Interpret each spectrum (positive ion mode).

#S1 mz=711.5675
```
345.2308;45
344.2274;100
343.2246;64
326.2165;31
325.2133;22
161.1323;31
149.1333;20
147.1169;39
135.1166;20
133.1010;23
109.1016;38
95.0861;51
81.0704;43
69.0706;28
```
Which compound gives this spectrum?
Fragments with one fitting formula: 109.1016 C8H13+, 95.0861 C7H11+, 81.0704 C6H9+, 69.0706 C5H9+. No confident formula. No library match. Eluted at 23.6 min.

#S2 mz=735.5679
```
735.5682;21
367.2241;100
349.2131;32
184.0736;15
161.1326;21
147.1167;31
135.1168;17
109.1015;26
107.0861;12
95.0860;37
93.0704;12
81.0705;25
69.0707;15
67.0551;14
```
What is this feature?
Fragments with one fitting formula: 109.1015 C8H13+, 107.0861 C8H11+, 95.0860 C7H11+, 93.0704 C7H9+, 81.0705 C6H9+. No confident formula. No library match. Eluted at 23.5 min.

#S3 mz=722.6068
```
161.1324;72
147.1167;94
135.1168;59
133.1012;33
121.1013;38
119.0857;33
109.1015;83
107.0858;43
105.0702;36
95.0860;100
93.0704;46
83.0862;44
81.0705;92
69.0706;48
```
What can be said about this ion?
Probably CE 20:4;O2, C47H76O4, as [M+NH4]+. A better scan would help confirm this. Confidence 0.82. Eluted at 23.4 min.
Peaks: 119.0857: C9H11+ | 109.1015: C8H13+ | 107.0858: C8H11+ | 105.0702: C8H9+ | 95.0860: C7H11+ | 93.0704: C7H9+ | 83.0862: C6H11+ | 81.0705: C6H9+ | 69.0706: C5H9+

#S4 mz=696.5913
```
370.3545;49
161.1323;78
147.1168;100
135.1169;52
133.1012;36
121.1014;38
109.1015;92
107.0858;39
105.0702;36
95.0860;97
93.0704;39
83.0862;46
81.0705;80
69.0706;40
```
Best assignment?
Ion C45H78NO4+, likely [M+NH4]+ of C45H74O4; structure open. Likely class: Steroids and steroid derivatives. Confidence 0.84. Eluted at 23.3 min.
Peaks: 109.1015: C8H13+ | 107.0858: C8H11+ | 105.0702: C8H9+ | 95.0860: C7H11+ | 93.0704: C7H9+ | 83.0862: C6H11+ | 81.0705: C6H9+ | 69.0706: C5H9+

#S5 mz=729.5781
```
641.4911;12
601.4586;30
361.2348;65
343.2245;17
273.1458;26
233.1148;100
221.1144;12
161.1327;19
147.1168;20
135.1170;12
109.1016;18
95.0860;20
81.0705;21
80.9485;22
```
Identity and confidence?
Fragments with one fitting formula: 109.1016 C8H13+, 95.0860 C7H11+, 81.0705 C6H9+. No confident formula. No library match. Eluted at 23.9 min.

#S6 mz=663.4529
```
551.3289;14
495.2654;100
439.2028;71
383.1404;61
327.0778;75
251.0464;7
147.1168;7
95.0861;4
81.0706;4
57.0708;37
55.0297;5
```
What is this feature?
Composition C42H64O4P+; not identified further. Eluted at 23.2 min.

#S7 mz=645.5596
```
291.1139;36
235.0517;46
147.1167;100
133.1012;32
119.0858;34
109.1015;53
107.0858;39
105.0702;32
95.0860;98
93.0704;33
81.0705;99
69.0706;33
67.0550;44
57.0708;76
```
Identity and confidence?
Fragments with one fitting formula: 119.0858 C9H11+, 109.1015 C8H13+, 107.0858 C8H11+, 105.0702 C8H9+, 95.0860 C7H11+, 93.0704 C7H9+, 81.0705 C6H9+, 69.0706 C5H9+. No confident formula. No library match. Eluted at 23.3 min.

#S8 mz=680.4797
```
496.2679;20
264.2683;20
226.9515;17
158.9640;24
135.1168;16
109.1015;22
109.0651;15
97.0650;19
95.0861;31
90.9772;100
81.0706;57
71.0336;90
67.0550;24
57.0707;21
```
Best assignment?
Tentative composition C42H67NO4P+. This ion alone may not settle the call. Eluted at 22.7 min.

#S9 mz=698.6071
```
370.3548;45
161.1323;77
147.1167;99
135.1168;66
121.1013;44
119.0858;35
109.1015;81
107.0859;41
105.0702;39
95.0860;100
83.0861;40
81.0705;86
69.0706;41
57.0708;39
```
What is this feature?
Ion C45H80NO4+, likely [M+NH4]+ of C45H76O4; structure open. Likely class: Steroids and steroid derivatives. Confidence 0.78. Eluted at 23.6 min.
Peaks: 119.0858: C9H11+ | 109.1015: C8H13+ | 107.0859: C8H11+ | 105.0702: C8H9+ | 95.0860: C7H11+ | 83.0861: C6H11+ | 81.0705: C6H9+ | 69.0706: C5H9+ | 57.0708: C4H9+

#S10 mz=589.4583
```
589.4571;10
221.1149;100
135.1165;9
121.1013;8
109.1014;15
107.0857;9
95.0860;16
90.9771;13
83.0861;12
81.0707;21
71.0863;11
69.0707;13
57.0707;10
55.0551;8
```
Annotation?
Fragments with one fitting formula: 109.1014 C8H13+, 107.0857 C8H11+, 95.0860 C7H11+, 83.0861 C6H11+, 71.0863 C5H11+. No confident formula. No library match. Eluted at 24.0 min.

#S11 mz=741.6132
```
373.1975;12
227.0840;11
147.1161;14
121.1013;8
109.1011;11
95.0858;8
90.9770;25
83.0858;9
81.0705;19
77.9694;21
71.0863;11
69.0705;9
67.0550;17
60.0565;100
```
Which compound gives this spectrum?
Fragments with one fitting formula: 95.0858 C7H11+, 83.0858 C6H11+, 81.0705 C6H9+, 71.0863 C5H11+, 69.0705 C5H9+, 67.0550 C5H7+. No confident formula. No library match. Eluted at 22.5 min.

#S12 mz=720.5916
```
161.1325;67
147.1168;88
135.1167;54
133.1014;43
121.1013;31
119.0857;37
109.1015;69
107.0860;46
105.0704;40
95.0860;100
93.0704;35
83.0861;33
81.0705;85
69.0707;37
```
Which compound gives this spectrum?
Tentative composition C47H78NO4+. This spectrum alone may not be enough to confirm it. Confidence 0.62. Eluted at 22.9 min.
Peaks: 119.0857: C9H11+ | 109.1015: C8H13+ | 107.0860: C8H11+ | 105.0704: C8H9+ | 95.0860: C7H11+ | 93.0704: C7H9+ | 83.0861: C6H11+ | 81.0705: C6H9+ | 69.0707: C5H9+
Structure candidates for C47H74O4 [M+NH4]+, most likely first: CCCCCC(O)C=CC1C(=O)C=CC1CC=CCCCC(=O)OC1CCC2(C)C(=CCC3C2CCC2(C)C(C(C)CCCC(C)C)CCC32)C1 0.40 | none of these 0.60

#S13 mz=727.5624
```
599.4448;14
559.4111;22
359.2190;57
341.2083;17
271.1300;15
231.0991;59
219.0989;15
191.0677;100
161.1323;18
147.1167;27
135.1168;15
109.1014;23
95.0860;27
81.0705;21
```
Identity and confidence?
Tentatively the lipid CE 20:4;O2 (C47H76O4, [M+Na]+). Confidence 0.51. Eluted at 23.4 min.
Peaks: 599.4448: C39H60NaO3+ | 231.0991: C12H16NaO3+ | 191.0677: C9H12NaO3+ | 109.1014: C8H13+ | 95.0860: C7H11+ | 81.0705: C6H9+

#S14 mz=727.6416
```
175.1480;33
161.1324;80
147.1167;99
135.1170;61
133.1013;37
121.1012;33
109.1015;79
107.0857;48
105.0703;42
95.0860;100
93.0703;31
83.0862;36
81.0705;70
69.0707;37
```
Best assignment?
Fragments with one fitting formula: 109.1015 C8H13+, 107.0857 C8H11+, 105.0703 C8H9+, 95.0860 C7H11+, 93.0703 C7H9+, 83.0862 C6H11+, 81.0705 C6H9+. No confident formula. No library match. Eluted at 23.6 min.

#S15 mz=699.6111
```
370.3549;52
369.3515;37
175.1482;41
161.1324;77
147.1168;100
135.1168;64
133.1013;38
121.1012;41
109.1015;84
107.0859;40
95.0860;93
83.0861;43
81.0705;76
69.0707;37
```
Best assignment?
Tentatively the lipid CE 18:2;O2 (C45H76O4, [M+NH4]+). What was isolated is the M+1 isotope of that ion. Confidence 0.64. Eluted at 22.8 min.

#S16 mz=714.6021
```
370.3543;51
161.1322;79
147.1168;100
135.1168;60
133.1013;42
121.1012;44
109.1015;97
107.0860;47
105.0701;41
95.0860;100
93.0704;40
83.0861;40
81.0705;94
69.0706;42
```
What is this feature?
Fragments with one fitting formula: 109.1015 C8H13+, 107.0860 C8H11+, 105.0701 C8H9+, 95.0860 C7H11+, 93.0704 C7H9+, 83.0861 C6H11+, 81.0705 C6H9+, 69.0706 C5H9+. No confident formula. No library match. Eluted at 22.5 min.

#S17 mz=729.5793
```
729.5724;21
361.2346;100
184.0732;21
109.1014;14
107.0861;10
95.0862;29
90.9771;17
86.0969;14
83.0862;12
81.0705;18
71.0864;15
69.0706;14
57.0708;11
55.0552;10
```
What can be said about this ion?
Fragments with one fitting formula: 109.1014 C8H13+, 107.0861 C8H11+, 95.0862 C7H11+, 86.0969 C5H12N+, 83.0862 C6H11+, 81.0705 C6H9+, 69.0706 C5H9+. No confident formula. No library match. Eluted at 22.8 min.

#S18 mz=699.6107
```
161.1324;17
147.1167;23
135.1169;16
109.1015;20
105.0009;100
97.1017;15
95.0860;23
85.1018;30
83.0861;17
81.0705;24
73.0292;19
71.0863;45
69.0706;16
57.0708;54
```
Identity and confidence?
Tentative composition C45H80NO4+. What was isolated is the M+1 isotope of that ion. Confidence 0.73. Eluted at 23.5 min.

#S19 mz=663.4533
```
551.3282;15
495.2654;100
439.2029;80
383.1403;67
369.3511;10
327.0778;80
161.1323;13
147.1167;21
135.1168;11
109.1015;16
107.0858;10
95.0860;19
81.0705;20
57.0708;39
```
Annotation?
Composition C42H64O4P+; not identified further. Eluted at 24.0 min.

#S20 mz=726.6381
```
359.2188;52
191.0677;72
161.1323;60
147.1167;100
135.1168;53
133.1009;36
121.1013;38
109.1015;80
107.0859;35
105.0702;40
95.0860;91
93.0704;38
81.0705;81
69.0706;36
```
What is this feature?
Tentative composition C47H84NO4+. Confidence 0.53. Eluted at 23.6 min.
Peaks: 109.1015: C8H13+ | 107.0859: C8H11+ | 105.0702: C8H9+ | 95.0860: C7H11+ | 93.0704: C7H9+ | 81.0705: C6H9+ | 69.0706: C5H9+
Structure candidates for C47H80O4 [M+NH4]+, most likely first: CCCCCCCCCCCCCC=CCC(CC(=O)O)C(=O)OC1CCC2(C)C(C=CC3C2CCC2(C)C(C(C)CCCC(C)C)CCC32)C1 0.15 | none of these 0.85

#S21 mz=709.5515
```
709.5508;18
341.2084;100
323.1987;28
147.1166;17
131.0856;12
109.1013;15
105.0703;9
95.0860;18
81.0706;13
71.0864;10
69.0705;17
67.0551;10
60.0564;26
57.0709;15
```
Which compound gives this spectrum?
Fragments with one fitting formula: 131.0856 C10H11+, 109.1013 C8H13+, 105.0703 C8H9+, 95.0860 C7H11+, 81.0706 C6H9+, 69.0705 C5H9+. No confident formula. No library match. Eluted at 23.2 min.

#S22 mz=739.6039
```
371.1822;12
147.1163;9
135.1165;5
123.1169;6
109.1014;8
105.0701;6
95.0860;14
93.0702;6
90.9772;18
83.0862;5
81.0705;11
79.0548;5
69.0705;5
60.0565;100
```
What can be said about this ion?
Fragments with one fitting formula: 109.1014 C8H13+, 105.0701 C8H9+, 95.0860 C7H11+, 93.0702 C7H9+, 83.0862 C6H11+, 81.0705 C6H9+, 79.0548 C6H7+, 69.0705 C5H9+. No confident formula. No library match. Eluted at 22.6 min.

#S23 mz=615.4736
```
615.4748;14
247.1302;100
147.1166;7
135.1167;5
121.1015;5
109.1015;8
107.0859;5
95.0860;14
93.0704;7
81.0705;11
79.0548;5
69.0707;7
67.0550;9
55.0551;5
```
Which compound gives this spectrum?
Fragments with one fitting formula: 109.1015 C8H13+, 107.0859 C8H11+, 95.0860 C7H11+, 93.0704 C7H9+, 81.0705 C6H9+, 67.0550 C5H7+. Tentative formulas, best first: C37H63N2O5+ (score 0.22, explains 72%). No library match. Eluted at 23.6 min.

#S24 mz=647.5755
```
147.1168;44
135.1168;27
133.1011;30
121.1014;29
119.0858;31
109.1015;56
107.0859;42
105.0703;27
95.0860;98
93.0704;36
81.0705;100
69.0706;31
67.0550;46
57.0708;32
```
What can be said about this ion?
Tentatively the lipid CE 18:3 (C45H74O2, [M+H]+). Confidence 0.57. Eluted at 23.4 min.
Peaks: 119.0858: C9H11+ | 109.1015: C8H13+ | 107.0859: C8H11+ | 105.0703: C8H9+ | 95.0860: C7H11+ | 93.0704: C7H9+ | 81.0705: C6H9+ | 69.0706: C5H9+ | 67.0550: C5H7+ | 57.0708: C4H9+

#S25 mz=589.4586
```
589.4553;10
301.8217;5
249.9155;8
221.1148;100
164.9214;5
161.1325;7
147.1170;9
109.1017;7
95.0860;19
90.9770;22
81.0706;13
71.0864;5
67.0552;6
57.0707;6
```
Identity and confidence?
Fragments with one fitting formula: 109.1017 C8H13+, 95.0860 C7H11+, 81.0706 C6H9+. No confident formula. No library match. Eluted at 22.6 min.

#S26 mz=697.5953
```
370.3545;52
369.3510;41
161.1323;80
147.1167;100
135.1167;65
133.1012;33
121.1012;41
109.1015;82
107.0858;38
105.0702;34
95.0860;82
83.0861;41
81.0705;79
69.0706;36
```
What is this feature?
Fragments with one fitting formula: 109.1015 C8H13+, 107.0858 C8H11+, 105.0702 C8H9+, 95.0860 C7H11+, 83.0861 C6H11+, 81.0705 C6H9+, 69.0706 C5H9+. No confident formula. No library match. Eluted at 23.7 min.

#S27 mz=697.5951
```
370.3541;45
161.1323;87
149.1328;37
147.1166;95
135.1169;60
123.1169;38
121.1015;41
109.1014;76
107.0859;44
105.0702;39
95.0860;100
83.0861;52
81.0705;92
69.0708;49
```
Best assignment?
Ion C45H78NO4+, likely [M+NH4]+ of C45H74O4; structure open. Likely class: Steroids and steroid derivatives. What was isolated is the M+1 isotope of that ion. Confidence 0.81. Eluted at 23.1 min.

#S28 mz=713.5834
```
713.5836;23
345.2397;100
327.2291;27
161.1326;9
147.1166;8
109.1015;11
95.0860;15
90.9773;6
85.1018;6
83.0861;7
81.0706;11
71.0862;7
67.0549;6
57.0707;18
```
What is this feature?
Tentative composition C47H78NaO3+. A better scan would help confirm this. Eluted at 24.1 min.

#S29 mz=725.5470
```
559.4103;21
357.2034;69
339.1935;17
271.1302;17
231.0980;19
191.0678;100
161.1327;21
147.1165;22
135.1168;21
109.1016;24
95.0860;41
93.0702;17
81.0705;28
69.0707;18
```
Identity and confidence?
Fragments with one fitting formula: 109.1016 C8H13+, 95.0860 C7H11+, 93.0702 C7H9+, 81.0705 C6H9+. No confident formula. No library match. Eluted at 22.9 min.

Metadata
Study organism: Homo sapiens
Acquired on: Q Exactive Plus
Project: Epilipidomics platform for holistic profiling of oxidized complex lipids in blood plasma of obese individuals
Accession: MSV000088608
